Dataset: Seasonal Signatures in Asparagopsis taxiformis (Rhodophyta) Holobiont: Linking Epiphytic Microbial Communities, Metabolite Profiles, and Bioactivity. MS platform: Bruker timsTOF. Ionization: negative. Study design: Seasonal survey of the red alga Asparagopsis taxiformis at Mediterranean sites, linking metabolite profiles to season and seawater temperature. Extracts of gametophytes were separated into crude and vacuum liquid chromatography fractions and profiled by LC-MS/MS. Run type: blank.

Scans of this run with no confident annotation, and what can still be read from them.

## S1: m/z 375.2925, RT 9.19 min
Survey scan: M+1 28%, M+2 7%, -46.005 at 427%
281.2489 / 1000 [C18H33O2-], 281.2430 / 931
Call: Best ion formula, uncertain: C21H43O3S-. Another ion of the same compound would help confirm this.

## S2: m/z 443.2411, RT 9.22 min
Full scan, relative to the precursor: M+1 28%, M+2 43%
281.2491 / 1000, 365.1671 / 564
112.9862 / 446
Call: Best ion formula, uncertain: C20H40ClO8-. Another ion of the same compound would help confirm this. Much of the strong signal is not assigned to this ion.

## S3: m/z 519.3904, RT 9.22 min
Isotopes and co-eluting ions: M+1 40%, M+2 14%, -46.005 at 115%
473.3839 / 1000 [C27H53O6-], 474.3863 / 363
Call: Best ion formula, uncertain: C28H55O8-.
